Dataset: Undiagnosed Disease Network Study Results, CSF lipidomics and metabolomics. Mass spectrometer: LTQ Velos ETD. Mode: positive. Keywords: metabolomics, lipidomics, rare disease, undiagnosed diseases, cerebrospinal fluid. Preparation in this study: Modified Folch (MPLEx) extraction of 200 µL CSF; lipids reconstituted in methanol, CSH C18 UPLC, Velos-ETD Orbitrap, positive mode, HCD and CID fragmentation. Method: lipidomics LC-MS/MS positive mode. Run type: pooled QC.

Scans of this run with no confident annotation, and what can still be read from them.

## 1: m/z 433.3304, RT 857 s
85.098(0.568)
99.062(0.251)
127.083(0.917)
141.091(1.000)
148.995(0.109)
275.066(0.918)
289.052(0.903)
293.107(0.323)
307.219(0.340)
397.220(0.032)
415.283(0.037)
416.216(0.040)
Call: Best ion formula, uncertain: C27H45O4+. This scan alone may not settle the call. Much of the strong signal is not assigned to this ion.

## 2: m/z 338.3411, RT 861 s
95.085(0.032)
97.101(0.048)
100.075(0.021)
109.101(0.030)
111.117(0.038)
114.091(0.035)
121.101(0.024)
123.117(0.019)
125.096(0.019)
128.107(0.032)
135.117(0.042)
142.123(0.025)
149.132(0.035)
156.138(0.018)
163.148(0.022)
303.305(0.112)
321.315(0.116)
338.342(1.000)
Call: A weak lead: FA 22:1 amide, C22H43NO, [M+H]+.
Peak formulas, by exact mass: m/z 95.085 C7H11+; m/z 97.101 C7H13+; m/z 100.075 C5H10NO+; m/z 109.101 C8H13+; m/z 111.117 C8H15+; m/z 114.091 C6H12NO+; m/z 121.101 C9H13+; m/z 123.117 C9H15+; m/z 125.096 C8H13O+; m/z 128.107 C7H14NO+; m/z 135.117 C10H15+; m/z 142.123 C8H16NO+; m/z 149.132 C11H17+; m/z 156.138 C9H18NO+; m/z 163.148 C12H19+; m/z 303.305 C22H39+; m/z 321.315 C22H41O+; m/z 338.342 precursor

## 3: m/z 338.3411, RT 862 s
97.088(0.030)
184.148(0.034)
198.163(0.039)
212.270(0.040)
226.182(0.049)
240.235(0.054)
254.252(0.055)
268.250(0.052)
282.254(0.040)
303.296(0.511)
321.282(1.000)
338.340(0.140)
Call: Best ion formula, uncertain: C22H44NO+. This scan alone may not settle the call. Much of the strong signal is not assigned to this ion.

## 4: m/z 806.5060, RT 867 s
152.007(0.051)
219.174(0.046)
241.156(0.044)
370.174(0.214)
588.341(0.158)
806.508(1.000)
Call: Tentatively CC(C)Cc1cc(Cn2c(=O)n(Cc3cc(CC(C)C)c(O)c(C(C)(C)C)c3)c(=O)n(Cc3cc(CC(C)C)c(O)c(C(C)(C)C)c3)c2=O)cc(C(C)(C)C)c1O or a related isomer (C48H69N3O6, [M+Na]+). Likely class: Benzene and substituted derivatives.
Structure candidates for C48H69N3O6 [M+Na]+, most likely first: 0.30 Irganox 3114, CC(C)(C)c1cc(Cn2c(=O)n(Cc3cc(C(C)(C)C)c(O)c(C(C)(C)C)c3)c(=O)n(Cc3cc(C(C)(C)C)c(O)c(C(C)(C)C)c3)c2=O)cc(C(C)(C)C)c1O; 0.03 CC(C)Cc1cc(Cn2c(=O)n(Cc3cc(CC(C)C)c(O)c(C(C)(C)C)c3)c(=O)n(Cc3cc(CC(C)C)c(O)c(C(C)(C)C)c3)c2=O)cc(C(C)(C)C)c1O; 0.67 not listed
Peak formulas, by exact mass: m/z 152.007 C3H3N3NaO3+; m/z 806.508 precursor

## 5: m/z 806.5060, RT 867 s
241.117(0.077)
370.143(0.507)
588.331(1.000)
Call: C48H69N3NaO6+; most likely C48H69N3O6 as [M+Na]+. No structure assigned. This scan alone may not settle the call.
Structure candidates for C48H69N3O6 [M+Na]+, most likely first: 0.30 Irganox 3114, CC(C)(C)c1cc(Cn2c(=O)n(Cc3cc(C(C)(C)C)c(O)c(C(C)(C)C)c3)c(=O)n(Cc3cc(C(C)(C)C)c(O)c(C(C)(C)C)c3)c2=O)cc(C(C)(C)C)c1O; 0.70 not listed

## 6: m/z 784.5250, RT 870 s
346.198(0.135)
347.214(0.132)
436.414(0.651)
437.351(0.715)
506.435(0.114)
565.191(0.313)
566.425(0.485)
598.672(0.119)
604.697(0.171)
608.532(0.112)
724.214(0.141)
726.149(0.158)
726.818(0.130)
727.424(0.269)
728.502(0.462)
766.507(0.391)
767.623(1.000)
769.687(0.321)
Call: Best ion formula, uncertain: C48H70N3O6+. Another ion of the same compound would help confirm this.

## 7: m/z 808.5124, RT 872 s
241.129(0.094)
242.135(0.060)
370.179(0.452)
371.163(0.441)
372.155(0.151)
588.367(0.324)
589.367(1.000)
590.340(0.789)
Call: Best ion formula, uncertain: C48H69N3NaO6+. The selected precursor is its M+2 isotope peak.

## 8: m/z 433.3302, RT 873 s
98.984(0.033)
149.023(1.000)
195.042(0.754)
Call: Best ion formula, uncertain: C27H45O4+. Likely class: Benzene and substituted derivatives.
Peak formulas, by exact mass: m/z 149.023 C8H5O3+

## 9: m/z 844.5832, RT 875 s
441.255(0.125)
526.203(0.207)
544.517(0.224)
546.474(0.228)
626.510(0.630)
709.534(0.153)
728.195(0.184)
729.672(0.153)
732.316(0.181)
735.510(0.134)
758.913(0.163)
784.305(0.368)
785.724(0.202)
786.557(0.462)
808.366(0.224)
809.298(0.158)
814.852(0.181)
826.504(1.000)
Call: Best ion formula, uncertain: C49H83NO8P+. This scan alone may not settle the call.

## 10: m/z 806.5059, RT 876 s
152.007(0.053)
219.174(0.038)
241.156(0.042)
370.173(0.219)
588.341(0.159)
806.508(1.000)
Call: Tentatively CC(C)Cc1cc(Cn2c(=O)n(Cc3cc(CC(C)C)c(O)c(C(C)(C)C)c3)c(=O)n(Cc3cc(CC(C)C)c(O)c(C(C)(C)C)c3)c2=O)cc(C(C)(C)C)c1O or a related isomer (C48H69N3O6, [M+Na]+). Likely class: Benzene and substituted derivatives.
Structure candidates for C48H69N3O6 [M+Na]+, most likely first: 0.30 Irganox 3114, CC(C)(C)c1cc(Cn2c(=O)n(Cc3cc(C(C)(C)C)c(O)c(C(C)(C)C)c3)c(=O)n(Cc3cc(C(C)(C)C)c(O)c(C(C)(C)C)c3)c2=O)cc(C(C)(C)C)c1O; 0.03 CC(C)Cc1cc(Cn2c(=O)n(Cc3cc(CC(C)C)c(O)c(C(C)(C)C)c3)c(=O)n(Cc3cc(CC(C)C)c(O)c(C(C)(C)C)c3)c2=O)cc(C(C)(C)C)c1O; 0.67 not listed
Peak formulas, by exact mass: m/z 152.007 C3H3N3NaO3+; m/z 806.508 precursor

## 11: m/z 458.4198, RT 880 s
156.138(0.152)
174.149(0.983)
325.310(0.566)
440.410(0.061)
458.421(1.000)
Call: Best ion formula, uncertain: C27H56NO4+. This scan alone may not settle the call.
Peak formulas, by exact mass: m/z 156.138 C9H18NO+; m/z 174.149 C9H20NO2+; m/z 325.310 C21H41O2+; m/z 440.410 C27H54NO3+; m/z 458.421 precursor

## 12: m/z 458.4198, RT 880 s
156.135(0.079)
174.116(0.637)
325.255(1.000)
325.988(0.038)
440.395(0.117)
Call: Best ion formula, uncertain: C27H56NO4+. This scan alone may not settle the call. Much of the strong signal is not assigned to this ion.

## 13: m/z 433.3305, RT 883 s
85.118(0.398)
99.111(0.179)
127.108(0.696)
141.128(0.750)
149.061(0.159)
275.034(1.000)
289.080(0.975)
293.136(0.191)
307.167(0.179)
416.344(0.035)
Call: Best ion formula, uncertain: C27H45O4+. This scan alone may not settle the call. Much of the strong signal is not assigned to this ion.

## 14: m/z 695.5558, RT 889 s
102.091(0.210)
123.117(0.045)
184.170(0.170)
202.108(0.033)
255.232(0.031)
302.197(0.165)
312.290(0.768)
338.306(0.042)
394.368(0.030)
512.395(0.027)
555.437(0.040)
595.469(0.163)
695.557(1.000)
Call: Candidate ion formulas, none certain: C40H75N2O7+, score 0.13.

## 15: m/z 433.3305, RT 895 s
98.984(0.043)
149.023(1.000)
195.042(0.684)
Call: Best ion formula, uncertain: C27H45O4+. Likely class: Benzene and substituted derivatives.
Peak formulas, by exact mass: m/z 149.023 C8H5O3+

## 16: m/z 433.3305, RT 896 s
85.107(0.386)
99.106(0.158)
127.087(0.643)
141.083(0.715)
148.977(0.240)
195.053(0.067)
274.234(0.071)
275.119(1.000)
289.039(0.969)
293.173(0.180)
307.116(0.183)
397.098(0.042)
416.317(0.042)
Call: Best ion formula, uncertain: C27H45O4+. This scan alone may not settle the call. Much of the strong signal is not assigned to this ion.

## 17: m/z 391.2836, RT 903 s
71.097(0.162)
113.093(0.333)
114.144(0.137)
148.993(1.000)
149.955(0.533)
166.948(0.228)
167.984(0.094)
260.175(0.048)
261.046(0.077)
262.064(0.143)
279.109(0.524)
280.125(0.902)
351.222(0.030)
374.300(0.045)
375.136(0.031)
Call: The ion is C24H39O4+. This scan alone may not settle the call. Much of the strong signal is not assigned to this ion.

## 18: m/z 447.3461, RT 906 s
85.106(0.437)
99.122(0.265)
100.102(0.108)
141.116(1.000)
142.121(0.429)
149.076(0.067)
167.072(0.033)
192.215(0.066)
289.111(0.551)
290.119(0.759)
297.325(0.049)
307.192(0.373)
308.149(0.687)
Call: The ion is C28H47O4+. This scan alone may not settle the call. Much of the strong signal is not assigned to this ion.

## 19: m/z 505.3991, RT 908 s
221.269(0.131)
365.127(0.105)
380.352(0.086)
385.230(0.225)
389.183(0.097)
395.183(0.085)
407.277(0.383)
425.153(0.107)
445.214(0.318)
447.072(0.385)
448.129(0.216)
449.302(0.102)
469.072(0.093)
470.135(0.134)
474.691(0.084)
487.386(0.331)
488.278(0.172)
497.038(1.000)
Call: Best ion formula, uncertain: C30H53N2O4+. This scan alone may not settle the call. Much of the strong signal is not assigned to this ion.

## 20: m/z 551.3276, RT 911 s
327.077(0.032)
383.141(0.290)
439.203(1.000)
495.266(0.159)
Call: [M+H]+ of C34H47O4P; best candidate, uncertain: bis(2,4-ditert-butylphenyl) phenyl phosphate, CC(C)(C)c1ccc(OP(=O)(Oc2ccccc2)Oc2ccc(C(C)(C)C)cc2C(C)(C)C)c(C(C)(C)C)c1. Likely class: Organic phosphoric acids and derivatives.
Structure candidates for C34H47O4P [M+H]+, most likely first: 0.55 bis(2,4-ditert-butylphenyl) phenyl phosphate, CC(C)(C)c1ccc(OP(=O)(Oc2ccccc2)Oc2ccc(C(C)(C)C)cc2C(C)(C)C)c(C(C)(C)C)c1; 0.45 not listed
Peak formulas, by exact mass: m/z 383.141 C22H24O4P+; m/z 439.203 C26H32O4P+; m/z 495.266 C30H40O4P+

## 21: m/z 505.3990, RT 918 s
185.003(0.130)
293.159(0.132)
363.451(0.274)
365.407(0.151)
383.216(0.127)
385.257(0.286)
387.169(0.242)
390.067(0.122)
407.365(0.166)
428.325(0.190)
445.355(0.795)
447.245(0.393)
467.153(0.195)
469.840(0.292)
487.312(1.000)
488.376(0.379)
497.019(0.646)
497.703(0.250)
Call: Best ion formula, uncertain: C30H53N2O4+. This scan alone may not settle the call. Much of the strong signal is not assigned to this ion.

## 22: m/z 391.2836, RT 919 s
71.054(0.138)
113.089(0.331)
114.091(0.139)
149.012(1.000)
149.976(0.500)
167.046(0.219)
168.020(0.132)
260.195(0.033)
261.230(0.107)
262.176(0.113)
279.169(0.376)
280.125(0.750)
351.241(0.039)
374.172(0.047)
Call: Best ion formula, uncertain: C24H39O4+. This scan alone may not settle the call. Much of the strong signal is not assigned to this ion.

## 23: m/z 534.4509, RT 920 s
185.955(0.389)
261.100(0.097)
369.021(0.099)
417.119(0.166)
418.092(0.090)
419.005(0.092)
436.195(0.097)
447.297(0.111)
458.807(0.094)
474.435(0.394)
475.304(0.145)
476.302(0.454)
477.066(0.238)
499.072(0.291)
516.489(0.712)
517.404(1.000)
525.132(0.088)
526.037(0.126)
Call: Best ion formula, uncertain: C33H60NO4+. This scan alone may not settle the call. Much of the strong signal is not assigned to this ion.

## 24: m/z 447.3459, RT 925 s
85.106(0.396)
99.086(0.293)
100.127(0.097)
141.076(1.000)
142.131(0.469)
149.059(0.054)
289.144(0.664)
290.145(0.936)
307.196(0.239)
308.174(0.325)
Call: Best ion formula, uncertain: C28H47O4+. This scan alone may not settle the call. Much of the strong signal is not assigned to this ion.

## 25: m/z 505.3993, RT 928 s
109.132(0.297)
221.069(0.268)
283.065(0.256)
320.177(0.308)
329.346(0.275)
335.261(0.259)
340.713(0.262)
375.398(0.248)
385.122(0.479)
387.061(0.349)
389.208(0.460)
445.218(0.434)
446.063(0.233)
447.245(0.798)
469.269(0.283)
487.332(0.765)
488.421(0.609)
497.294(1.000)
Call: Best ion formula, uncertain: C30H53N2O4+. This scan alone may not settle the call. Much of the strong signal is not assigned to this ion.
